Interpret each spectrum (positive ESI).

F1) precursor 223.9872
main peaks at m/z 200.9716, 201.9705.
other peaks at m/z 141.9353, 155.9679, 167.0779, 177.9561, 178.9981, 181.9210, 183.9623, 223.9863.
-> Likely inorganic or metal-containing ion. Estimated probability 0.80. It comes off at 8.6 min.

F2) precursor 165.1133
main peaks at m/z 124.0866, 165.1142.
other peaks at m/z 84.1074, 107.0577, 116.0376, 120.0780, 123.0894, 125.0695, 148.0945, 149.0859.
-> Ion formula probably C8H13N4+. It comes off at 8.5 min.

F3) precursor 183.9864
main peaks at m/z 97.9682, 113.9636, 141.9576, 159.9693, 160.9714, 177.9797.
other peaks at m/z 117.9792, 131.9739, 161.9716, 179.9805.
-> Likely inorganic or metal-containing ion. Estimated probability 0.80. It comes off at 4.3 min.

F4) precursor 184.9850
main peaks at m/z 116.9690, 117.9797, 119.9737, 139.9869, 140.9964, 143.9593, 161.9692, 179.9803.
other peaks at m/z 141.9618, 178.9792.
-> Likely inorganic or metal-containing ion. Estimated probability 0.80. It comes off at 4.2 min.

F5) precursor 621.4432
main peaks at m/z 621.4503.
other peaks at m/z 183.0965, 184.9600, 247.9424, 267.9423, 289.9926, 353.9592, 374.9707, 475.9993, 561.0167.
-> Ion formula probably C38H62NaO5+. This ion alone may not settle the call. It comes off at 3.9 min.

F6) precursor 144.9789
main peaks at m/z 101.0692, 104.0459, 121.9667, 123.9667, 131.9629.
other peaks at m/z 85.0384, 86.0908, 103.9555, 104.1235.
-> Likely inorganic or metal-containing ion. This scan alone may not settle the call. Estimated probability 0.64. It comes off at 3.9 min.

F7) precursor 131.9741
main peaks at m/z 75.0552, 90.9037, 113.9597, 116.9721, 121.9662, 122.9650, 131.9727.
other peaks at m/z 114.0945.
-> Likely inorganic or metal-containing ion. This scan alone may not settle the call. Estimated probability 0.60. It comes off at 8.9 min.

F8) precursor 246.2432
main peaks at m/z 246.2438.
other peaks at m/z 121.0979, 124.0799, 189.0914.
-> Ion formula probably C14H32NO2+. It comes off at 6.4 min.

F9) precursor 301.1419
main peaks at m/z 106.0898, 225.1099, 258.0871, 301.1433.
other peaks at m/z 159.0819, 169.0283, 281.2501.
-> Composition C16H22NaO4+; not identified further. This ion alone may not settle the call. It comes off at 6.8 min.

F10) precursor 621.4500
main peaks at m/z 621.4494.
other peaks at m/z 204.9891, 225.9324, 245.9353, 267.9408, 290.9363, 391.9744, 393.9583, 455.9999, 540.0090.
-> Ion formula probably C38H62NaO5+. This ion alone may not settle the call. It comes off at 4.0 min.

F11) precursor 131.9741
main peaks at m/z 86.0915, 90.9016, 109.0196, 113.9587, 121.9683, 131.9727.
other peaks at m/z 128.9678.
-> Likely inorganic or metal-containing ion. Estimated probability 0.80. It comes off at 4.2 min.

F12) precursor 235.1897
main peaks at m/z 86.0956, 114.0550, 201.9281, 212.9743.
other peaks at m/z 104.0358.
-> By mass alone: 86.0956 C5H12N+. Commonly read as 86.0956 (leucine or isoleucine immonium), though other structures fit. It comes off at 9.5 min.

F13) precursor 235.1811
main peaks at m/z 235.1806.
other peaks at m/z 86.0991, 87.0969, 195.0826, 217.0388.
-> Ion formula probably C14H23N2O+. It comes off at 6.6 min.

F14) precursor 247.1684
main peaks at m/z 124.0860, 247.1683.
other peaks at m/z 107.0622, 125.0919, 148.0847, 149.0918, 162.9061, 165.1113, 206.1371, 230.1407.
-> Ion formula probably C16H23O2+. This scan alone may not settle the call. Some main peaks are unassigned, so the spectrum may be mixed. It comes off at 4.0 min.

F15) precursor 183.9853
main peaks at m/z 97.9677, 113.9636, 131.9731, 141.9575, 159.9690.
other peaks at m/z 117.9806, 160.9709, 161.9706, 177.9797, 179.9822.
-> Likely inorganic or metal-containing ion. Estimated probability 0.80. It comes off at 8.8 min.

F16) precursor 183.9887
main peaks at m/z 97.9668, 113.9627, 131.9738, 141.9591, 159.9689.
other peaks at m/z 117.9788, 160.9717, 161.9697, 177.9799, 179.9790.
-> Likely inorganic or metal-containing ion. Estimated probability 0.80. It comes off at 8.8 min.

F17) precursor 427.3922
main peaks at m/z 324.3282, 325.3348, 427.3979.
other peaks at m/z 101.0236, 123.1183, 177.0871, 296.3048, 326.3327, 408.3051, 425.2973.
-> Tentatively carboxymethyl-dimethyl-[3-(octadecanoylamino)propyl]azanium, CCCCCCCCCCCCCCCCCC(=O)NCCC[N+](C)(C)CC(=O)[O-] or a related isomer (C25H50N2O3, [M+H]+). Estimated probability 0.67. It comes off at 6.8 min.
Peak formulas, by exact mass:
- 324.3282 C21H42NO+
Possible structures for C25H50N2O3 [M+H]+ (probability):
- carboxymethyl-dimethyl-[3-(octadecanoylamino)propyl]azanium, CCCCCCCCCCCCCCCCCC(=O)NCCC[N+](C)(C)CC(=O)[O-] (0.67)
- CC(C)CCCCCCCCCCCCCCC(=O)NCCC[N+](C)(C)CC(=O)[O-] (0.06)
- none of these (0.27)

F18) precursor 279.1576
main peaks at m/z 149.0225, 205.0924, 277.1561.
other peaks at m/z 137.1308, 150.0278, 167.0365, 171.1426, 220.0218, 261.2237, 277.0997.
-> Tentatively Dibutyl phthalate, CCCCOC(=O)c1ccccc1C(=O)OCCCC or a related isomer (C16H22O4, [M+H]+). It comes off at 6.8 min.

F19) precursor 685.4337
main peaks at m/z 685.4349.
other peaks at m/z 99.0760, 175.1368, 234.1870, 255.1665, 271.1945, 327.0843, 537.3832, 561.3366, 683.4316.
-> Ion formula probably C42H63NaO4P+. This ion alone may not settle the call. It comes off at 8.3 min.

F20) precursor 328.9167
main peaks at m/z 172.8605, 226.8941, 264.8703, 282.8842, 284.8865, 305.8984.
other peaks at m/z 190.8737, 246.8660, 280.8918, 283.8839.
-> Likely inorganic or metal-containing ion. Estimated probability 0.80. It comes off at 8.8 min.

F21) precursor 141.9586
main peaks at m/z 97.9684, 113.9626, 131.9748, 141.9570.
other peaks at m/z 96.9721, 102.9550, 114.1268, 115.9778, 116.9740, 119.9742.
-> Likely inorganic or metal-containing ion. Estimated probability 0.80. It comes off at 8.8 min.

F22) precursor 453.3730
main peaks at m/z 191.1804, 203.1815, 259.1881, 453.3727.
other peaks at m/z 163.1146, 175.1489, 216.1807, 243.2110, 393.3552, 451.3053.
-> Ion formula probably C31H49O2+. It comes off at 3.8 min.

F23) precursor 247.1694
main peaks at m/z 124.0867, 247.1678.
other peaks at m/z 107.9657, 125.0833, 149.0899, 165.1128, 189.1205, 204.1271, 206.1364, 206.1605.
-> Ion formula probably C16H23O2+. This scan alone may not settle the call. Some main peaks are unassigned, so the spectrum may be mixed. It comes off at 8.5 min.

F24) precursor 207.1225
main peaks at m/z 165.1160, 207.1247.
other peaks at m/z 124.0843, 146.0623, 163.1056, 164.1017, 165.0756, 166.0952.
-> Ion formula probably C10H15N4O+. This scan alone may not settle the call. It comes off at 7.1 min.

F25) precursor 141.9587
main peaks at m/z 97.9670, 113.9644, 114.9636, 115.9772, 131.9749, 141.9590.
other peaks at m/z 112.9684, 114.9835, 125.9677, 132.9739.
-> Likely inorganic or metal-containing ion. Estimated probability 0.80. It comes off at 4.2 min.

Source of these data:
Acquired on: maXis
Run type: blank
Study: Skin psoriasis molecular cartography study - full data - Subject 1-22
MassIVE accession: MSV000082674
